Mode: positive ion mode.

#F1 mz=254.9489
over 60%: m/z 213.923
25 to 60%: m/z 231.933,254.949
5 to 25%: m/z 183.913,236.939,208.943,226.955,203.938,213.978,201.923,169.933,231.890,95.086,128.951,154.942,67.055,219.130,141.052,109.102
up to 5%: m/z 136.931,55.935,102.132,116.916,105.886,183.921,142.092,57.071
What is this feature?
Likely inorganic or metal-containing ion. It comes off at 239 s.

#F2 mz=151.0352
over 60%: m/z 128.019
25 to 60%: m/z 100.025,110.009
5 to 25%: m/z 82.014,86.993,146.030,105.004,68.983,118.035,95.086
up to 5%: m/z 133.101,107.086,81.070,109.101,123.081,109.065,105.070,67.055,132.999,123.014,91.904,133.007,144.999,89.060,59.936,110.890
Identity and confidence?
Probably not a sample metabolite as such: magnesium adduct ion, MgC5H7N2O2+. It comes off at 240 s.

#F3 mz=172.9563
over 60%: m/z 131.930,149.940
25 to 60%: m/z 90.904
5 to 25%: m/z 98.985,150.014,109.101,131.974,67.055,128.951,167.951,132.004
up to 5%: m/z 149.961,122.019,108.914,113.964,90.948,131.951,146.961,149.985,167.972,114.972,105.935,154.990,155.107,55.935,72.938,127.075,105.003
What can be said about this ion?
Likely inorganic or metal-containing ion. It comes off at 240 s.

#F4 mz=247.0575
over 60%: m/z 98.985 [H4O4P+],173.021 [C3H10O6P+ (C3H6O2 lost)]
5 to 25%: m/z 247.058 [precursor]
up to 5%: m/z 75.045,155.011,57.034
Which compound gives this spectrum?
Likely glycero-3-phospho-(1'-glycerol), O=P(O)(OCC(O)CO)OCC(O)CO (C6H15O8P, [M+H]+). It comes off at 241 s.
Chance of each structure for C6H15O8P [M+H]+: glycero-3-phospho-(1'-glycerol), O=P(O)(OCC(O)CO)OCC(O)CO 72%; O=P(O)(OCC(O)CO)OC(CO)CO 4%; none of these 24%

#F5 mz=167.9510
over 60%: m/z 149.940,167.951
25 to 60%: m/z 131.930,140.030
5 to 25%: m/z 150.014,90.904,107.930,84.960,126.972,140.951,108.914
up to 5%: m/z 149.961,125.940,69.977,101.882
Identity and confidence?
Likely inorganic or metal-containing ion. It comes off at 241 s.

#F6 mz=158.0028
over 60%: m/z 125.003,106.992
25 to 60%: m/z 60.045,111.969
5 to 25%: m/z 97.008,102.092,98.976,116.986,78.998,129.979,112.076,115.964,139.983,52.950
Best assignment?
No confident match or formula. It comes off at 242 s.

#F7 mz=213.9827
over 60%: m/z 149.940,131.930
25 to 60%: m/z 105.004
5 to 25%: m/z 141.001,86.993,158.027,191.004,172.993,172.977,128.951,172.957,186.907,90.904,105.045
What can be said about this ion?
Likely inorganic or metal-containing ion. It comes off at 242 s.

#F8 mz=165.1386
over 60%: m/z 165.139 [precursor]
5 to 25%: m/z 134.097 [C9H12N+ (CH5N lost)],92.050 [C6H6N+ (C4H11N lost)],142.026
up to 5%: m/z 122.097 [C8H12N+ (C2H5N lost)],146.987,110.097 [C7H12N+ (C3H5N lost)],81.070 [C6H9+ (C4H8N2 lost)],137.096,106.065 [C7H8N+ (C3H9N lost)],133.041,147.116,132.072,90.948,136.953,136.112 [C9H14N+ (CH3N lost)],88.007,66.027
What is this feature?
Likely formula C10H16N2 ([M+H]+, ion C10H17N2+). It comes off at 244 s.

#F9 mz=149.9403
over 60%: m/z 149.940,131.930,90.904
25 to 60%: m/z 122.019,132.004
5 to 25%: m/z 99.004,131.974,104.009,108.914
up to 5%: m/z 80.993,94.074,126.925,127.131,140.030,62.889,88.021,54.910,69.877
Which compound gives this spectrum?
Probably not a sample metabolite as such: iron adduct ion, FeC2H5NOCl+. It comes off at 244 s.

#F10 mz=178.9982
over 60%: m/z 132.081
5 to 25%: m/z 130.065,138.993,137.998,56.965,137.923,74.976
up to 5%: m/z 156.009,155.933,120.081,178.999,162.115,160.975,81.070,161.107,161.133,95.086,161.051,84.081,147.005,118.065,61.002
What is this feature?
Unassigned. It comes off at 244 s.

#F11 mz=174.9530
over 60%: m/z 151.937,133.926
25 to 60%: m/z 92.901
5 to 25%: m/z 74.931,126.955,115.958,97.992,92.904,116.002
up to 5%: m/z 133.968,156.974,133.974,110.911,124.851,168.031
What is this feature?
Likely inorganic or metal-containing ion. It comes off at 245 s.

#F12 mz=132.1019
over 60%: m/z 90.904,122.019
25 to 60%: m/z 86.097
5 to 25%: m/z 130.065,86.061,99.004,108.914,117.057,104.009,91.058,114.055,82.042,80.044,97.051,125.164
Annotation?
Likely formula C6H13NO2 ([M+H]+, ion C6H14NO2+). Much of the strong signal is not assigned to this ion. It comes off at 245 s.

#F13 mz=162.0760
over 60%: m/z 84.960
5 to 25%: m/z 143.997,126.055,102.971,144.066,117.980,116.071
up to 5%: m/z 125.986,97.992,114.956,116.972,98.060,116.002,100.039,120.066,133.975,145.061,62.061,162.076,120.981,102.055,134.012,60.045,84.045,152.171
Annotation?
Likely formula C6H11NO4 ([M+H]+, ion C6H12NO4+). Much of the strong signal is not assigned to this ion. It comes off at 246 s.

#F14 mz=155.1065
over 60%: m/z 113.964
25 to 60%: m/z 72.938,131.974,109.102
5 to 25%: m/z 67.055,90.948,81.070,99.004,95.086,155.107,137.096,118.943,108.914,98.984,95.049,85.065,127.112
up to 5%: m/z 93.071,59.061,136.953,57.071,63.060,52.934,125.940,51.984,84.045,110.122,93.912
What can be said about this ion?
Likely formula C9H14O2 ([M+H]+, ion C9H15O2+). Much of the strong signal is not assigned to this ion. It comes off at 246 s.

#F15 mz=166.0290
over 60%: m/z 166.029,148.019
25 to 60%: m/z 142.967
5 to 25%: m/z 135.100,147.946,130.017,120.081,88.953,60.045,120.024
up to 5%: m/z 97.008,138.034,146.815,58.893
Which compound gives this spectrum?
Mass differences fit H2O to 148.019. Low-mass fragments fit 60.045 C2H6NO+. It comes off at 246 s.

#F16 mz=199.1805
over 60%: m/z 74.097 [C4H12N+],199.180 [precursor]
25 to 60%: m/z 100.076 [C5H10NO+ (C6H13N lost)]
5 to 25%: m/z 129.979,113.984,121.101 [C9H13+ (C2H10N2O lost)],83.086 [C6H11+],175.985,81.070 [C6H9+],157.974,163.148,93.070 [C7H9+],69.071 [C5H9+],135.117 [C10H15+ (CH8N2O lost)],55.055 [C4H7+],97.102 [C7H13+],57.071 [C4H9+],85.065 [C5H9O+],83.050 [C5H7O+],78.113,158.003,189.989,181.123,113.964,125.003,95.086 [C7H11+],140.178,59.050 [C3H7O+]
What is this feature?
Likely formula C11H22N2O ([M+H]+, ion C11H23N2O+). Likely class: Organic carbonic acids and derivatives. It comes off at 247 s.

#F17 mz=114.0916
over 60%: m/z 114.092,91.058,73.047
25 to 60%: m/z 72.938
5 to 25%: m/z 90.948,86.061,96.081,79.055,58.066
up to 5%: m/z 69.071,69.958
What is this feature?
Composition C6H12NO+; not identified further. Much of the strong signal is not assigned to this ion. It comes off at 247 s.

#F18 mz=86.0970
over 60%: m/z 86.097 [precursor]
5 to 25%: m/z 58.066 [C3H8N+ (C2H4 lost)],71.074,69.071 [C5H9+ (NH3 lost)]
up to 5%: m/z 57.079
What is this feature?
Likely formula C5H11N ([M+H]+, ion C5H12N+). It comes off at 247 s.
Chance of each structure for C5H11N [M+H]+: 2-ethyl-3-methylaziridine, CCC1NC1C 18%; 2-ethyl-2-methylaziridine, CCC1(C)CN1 13%; Piperidine, C1CCNCC1 12%; 3-methylbut-3-en-2-amine, C=C(C)C(C)N 9%; 3-methylbut-1-en-1-amine, CC(C)C=CN 8%; none of these 40%

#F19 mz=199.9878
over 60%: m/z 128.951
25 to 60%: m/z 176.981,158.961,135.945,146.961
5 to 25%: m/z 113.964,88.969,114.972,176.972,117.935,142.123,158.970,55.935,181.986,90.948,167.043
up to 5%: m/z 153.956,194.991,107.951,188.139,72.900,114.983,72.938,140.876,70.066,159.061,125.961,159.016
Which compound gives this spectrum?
Likely inorganic or metal-containing ion. It comes off at 248 s.

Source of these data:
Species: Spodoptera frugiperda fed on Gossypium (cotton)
MS platform: Q Exactive
Preparation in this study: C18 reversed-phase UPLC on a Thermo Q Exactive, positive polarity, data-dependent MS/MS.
Sample metadata: method: C18 reversed phase UPLC, positive mode, Q Exactive; material: larval faeces
Title: Massive Cotton pos gutcontent faeces
